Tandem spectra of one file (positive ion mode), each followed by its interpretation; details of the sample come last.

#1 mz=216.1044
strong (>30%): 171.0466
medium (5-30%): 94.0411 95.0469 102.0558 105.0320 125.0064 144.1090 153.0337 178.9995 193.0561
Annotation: Ion formula probably C10H18NO2S+. A better scan would help confirm this. (p = 0.78). It comes off at 0.6 min.
Peaks:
94.0411 C6H6O+•
171.0466 C8H11O2S+ (C2H7N lost)

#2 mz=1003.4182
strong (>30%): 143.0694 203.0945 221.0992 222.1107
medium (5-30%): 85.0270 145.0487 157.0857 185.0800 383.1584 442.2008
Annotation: By mass alone: 157.0857 C8H13O3+. It comes off at 0.6 min.

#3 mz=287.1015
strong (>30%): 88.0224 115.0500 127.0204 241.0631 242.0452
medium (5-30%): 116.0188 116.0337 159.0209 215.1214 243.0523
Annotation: By mass alone: 116.0337 C4H6NO3+, 115.0500 C4H7N2O2+. It comes off at 0.7 min.

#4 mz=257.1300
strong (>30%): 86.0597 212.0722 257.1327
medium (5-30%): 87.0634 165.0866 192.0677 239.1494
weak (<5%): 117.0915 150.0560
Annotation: Precursor loses C2H7N to 212.0722. By mass alone: 86.0597 C4H8NO+. It comes off at 0.7 min.

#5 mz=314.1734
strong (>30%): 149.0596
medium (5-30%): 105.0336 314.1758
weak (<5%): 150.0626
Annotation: Candidate ion formulas, none certain: C19H24NO3+ 0.30. It comes off at 1.7 min.

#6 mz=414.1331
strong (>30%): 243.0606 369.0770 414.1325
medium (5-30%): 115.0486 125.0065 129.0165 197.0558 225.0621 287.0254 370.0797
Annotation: No confident match or formula. It comes off at 1.8 min.

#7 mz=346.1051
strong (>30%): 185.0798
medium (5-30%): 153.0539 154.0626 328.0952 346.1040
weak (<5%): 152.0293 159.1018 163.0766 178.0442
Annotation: Ion formula probably C19H17NNaO4+. (p = 0.57). It comes off at 1.9 min.
Peaks:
153.0539 C8H9O3+
154.0626 C9H9NNa+
185.0798 C9H13O4+
346.1040 C19H17NNaO4+ (precursor)

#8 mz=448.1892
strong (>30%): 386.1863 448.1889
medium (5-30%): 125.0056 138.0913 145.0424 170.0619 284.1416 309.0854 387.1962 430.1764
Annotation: Ion formula probably C22H30N3O5S+. (p = 0.78). It comes off at 2.1 min.
Peaks:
125.0056 C6H5OS+
138.0913 C8H12NO+
145.0424 C5H9N2OS+
170.0619 C8H12NOS+
386.1863 C21H28N3O2S+ (CH2O3 lost)
387.1962 C21H29N3O2S+•
430.1764 C22H28N3O4S+ (H2O lost)
448.1889 C22H30N3O5S+ (precursor)

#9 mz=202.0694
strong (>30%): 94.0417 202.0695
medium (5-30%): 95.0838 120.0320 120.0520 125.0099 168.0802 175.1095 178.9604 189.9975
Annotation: Precursor loses H2S to 168.0802. It comes off at 2.2 min.

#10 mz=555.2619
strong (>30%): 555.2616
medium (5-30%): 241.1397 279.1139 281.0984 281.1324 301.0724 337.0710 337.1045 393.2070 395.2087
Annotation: Precursor loses C6H10O5 to 393.2070. It comes off at 2.2 min.

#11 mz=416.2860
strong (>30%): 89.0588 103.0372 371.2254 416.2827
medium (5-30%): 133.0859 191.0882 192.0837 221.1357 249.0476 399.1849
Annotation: By mass alone: 133.0859 C6H13O3+, 89.0588 C4H9O2+. Often a marker: 133.0859 (polyethylene glycol unit), 89.0588 (polyethylene glycol unit); isomers are possible. It comes off at 2.3 min.

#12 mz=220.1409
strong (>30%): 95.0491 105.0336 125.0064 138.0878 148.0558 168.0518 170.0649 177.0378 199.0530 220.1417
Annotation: By mass alone: 95.0491 C6H7O+. It comes off at 2.3 min.

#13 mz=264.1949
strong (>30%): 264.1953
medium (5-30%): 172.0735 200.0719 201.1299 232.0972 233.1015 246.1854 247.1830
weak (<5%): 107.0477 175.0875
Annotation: Ion formula probably C16H26NO2+. It comes off at 2.4 min.

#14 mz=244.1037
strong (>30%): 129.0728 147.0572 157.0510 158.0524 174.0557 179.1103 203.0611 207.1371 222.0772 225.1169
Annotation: Not annotated. It comes off at 2.5 min.

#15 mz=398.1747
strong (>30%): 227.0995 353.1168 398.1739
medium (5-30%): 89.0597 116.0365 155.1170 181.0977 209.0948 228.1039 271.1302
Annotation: Precursor loses C2H7N to 353.1168. By mass alone: 89.0597 C4H9O2+. Often a marker: 89.0597 (polyethylene glycol unit); isomers are possible. It comes off at 2.6 min.

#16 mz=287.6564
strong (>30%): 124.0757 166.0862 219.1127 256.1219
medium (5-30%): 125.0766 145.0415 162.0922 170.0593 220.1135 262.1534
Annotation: No annotation. It comes off at 2.7 min.

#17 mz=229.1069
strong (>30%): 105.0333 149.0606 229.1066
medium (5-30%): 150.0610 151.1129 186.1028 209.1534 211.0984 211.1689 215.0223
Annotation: Composition C11H17O5+; not identified further. Another ion of the same compound would help confirm this. It comes off at 3.2 min.

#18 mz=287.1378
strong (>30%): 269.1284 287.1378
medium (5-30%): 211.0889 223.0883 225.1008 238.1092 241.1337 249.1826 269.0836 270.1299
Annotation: Ion C16H19N2O3+, likely [M+H]+ of C16H18N2O3; structure open. (p = 0.80). It comes off at 3.7 min.
Chance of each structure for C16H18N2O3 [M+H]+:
Pilosine, Cn1cncc1CC1COC(=O)C1C(O)c1ccccc1 25%
Epiisopiloturine, Cn1cnc(CC2COC(=O)C2C(O)c2ccccc2)c1 4%
not listed 71%
Peaks:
225.1008 C14H13N2O+ (C2H6O2 lost)
238.1092 C15H14N2O+•
241.1337 C15H17N2O+ (CH2O2 lost)
269.1284 C16H17N2O2+ (H2O lost)
287.1378 C16H19N2O3+ (precursor)

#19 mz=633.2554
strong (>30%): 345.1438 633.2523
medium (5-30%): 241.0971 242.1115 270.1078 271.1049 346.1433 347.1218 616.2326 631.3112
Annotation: Candidate ion formulas, none certain: C33H37N4O9+ 0.29. It comes off at 3.8 min.

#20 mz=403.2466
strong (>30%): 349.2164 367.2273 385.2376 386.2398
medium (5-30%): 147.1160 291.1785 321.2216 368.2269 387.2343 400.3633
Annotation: Ion C24H35O5+, likely [M+H]+ of C24H34O5; structure open. It comes off at 4.1 min.

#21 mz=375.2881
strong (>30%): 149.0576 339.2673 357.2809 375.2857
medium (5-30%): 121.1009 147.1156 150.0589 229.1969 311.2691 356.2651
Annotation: Composition C24H39O3+; not identified further. It comes off at 4.4 min.

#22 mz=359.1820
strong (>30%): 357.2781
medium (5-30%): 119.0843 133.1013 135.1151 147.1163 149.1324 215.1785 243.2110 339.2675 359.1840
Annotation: Ion formula probably C16H27N2O7+. The call may need more than this one scan. Some main peaks are unassigned, so the spectrum may be mixed. It comes off at 4.5 min.

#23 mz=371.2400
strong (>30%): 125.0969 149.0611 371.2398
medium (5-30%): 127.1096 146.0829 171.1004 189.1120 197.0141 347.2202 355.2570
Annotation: No annotation. It comes off at 5.4 min.

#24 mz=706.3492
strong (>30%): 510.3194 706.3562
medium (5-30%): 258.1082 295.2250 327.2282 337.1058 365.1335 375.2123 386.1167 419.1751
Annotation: No annotation. It comes off at 5.7 min.

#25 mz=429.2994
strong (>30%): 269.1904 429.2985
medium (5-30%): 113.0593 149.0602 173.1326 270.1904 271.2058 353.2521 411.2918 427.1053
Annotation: Ion formula probably C27H41O4+. A better scan would help confirm this. It comes off at 5.9 min.

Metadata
Source: Homo sapiens
MS platform: maXis
This injection: material: feces
Data set: Danone fermentation study
Tags: fecal, fermentation, fermented foods
Accession: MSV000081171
